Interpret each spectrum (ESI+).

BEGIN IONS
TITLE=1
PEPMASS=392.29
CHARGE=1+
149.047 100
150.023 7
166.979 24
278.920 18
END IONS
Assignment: Likely siloxane background ion. A better scan would help confirm this. It comes off at 1439 s.

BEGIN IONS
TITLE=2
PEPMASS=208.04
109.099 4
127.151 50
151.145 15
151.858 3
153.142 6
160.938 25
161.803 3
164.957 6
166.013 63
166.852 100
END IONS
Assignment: Likely inorganic or metal-containing ion. A better scan would help confirm this. It comes off at 1214 s.

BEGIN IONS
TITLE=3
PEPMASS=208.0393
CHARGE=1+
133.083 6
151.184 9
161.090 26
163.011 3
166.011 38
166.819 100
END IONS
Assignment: Likely inorganic or metal-containing ion. A better scan would help confirm this. It comes off at 956 s.

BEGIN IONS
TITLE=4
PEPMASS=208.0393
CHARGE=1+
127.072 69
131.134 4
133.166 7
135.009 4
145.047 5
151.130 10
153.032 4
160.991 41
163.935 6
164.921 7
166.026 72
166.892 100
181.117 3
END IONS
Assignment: Likely inorganic or metal-containing ion. A better scan would help confirm this. It comes off at 1053 s.

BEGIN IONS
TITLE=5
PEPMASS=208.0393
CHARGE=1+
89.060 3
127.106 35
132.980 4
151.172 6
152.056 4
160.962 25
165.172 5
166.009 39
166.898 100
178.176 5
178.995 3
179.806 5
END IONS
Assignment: Likely inorganic or metal-containing ion. A better scan would help confirm this. It comes off at 1021 s.

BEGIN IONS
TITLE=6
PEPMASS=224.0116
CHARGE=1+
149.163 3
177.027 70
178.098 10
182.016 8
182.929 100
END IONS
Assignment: Likely inorganic or metal-containing ion. A better scan would help confirm this. It comes off at 1165 s.

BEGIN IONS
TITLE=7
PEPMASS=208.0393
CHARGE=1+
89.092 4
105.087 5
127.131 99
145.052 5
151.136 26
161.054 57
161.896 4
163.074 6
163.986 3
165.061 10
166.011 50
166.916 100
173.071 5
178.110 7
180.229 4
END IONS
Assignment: Likely inorganic or metal-containing ion. A better scan would help confirm this. It comes off at 801 s.

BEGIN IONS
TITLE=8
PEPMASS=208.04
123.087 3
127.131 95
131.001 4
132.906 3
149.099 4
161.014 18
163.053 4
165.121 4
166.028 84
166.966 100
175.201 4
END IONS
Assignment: Likely inorganic or metal-containing ion. A better scan would help confirm this. It comes off at 1352 s.

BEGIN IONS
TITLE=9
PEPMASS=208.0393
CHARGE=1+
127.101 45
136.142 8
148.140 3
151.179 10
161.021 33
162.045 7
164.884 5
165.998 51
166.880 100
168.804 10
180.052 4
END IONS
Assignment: Likely inorganic or metal-containing ion. A better scan would help confirm this. It comes off at 1128 s.

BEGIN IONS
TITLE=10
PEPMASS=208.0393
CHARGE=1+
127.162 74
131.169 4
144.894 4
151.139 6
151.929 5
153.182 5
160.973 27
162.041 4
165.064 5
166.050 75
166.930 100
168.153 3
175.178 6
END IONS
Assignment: Likely inorganic or metal-containing ion. A better scan would help confirm this. It comes off at 1260 s.

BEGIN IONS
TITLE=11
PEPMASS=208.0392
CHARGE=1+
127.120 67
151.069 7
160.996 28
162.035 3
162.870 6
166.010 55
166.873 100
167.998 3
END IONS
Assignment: Likely inorganic or metal-containing ion. A better scan would help confirm this. It comes off at 1093 s.

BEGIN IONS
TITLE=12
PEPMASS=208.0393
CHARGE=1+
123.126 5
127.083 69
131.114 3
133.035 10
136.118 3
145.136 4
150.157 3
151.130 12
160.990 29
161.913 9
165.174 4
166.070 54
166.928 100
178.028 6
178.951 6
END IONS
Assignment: Likely inorganic or metal-containing ion. A better scan would help confirm this. It comes off at 915 s.

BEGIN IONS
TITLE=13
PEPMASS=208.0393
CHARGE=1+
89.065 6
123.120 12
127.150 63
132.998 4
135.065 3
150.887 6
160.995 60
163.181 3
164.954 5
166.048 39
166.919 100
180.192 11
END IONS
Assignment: Likely inorganic or metal-containing ion. A better scan would help confirm this. It comes off at 860 s.

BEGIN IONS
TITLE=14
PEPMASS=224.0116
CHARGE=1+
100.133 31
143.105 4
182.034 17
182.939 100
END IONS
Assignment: Likely inorganic or metal-containing ion. A better scan would help confirm this. It comes off at 1122 s.

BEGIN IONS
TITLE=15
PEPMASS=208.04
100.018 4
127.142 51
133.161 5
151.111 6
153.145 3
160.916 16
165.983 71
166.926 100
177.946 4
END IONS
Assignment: Likely inorganic or metal-containing ion. A better scan would help confirm this. It comes off at 1300 s.

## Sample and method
Sample origin: Thalassiosira pseudonana
Acquired on: Thermo Scientific LTQ FT Ultra
Preparation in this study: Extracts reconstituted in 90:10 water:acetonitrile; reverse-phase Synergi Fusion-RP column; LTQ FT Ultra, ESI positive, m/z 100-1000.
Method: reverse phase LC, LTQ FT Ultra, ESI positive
Extract: 90:10 water:acetonitrile
Title: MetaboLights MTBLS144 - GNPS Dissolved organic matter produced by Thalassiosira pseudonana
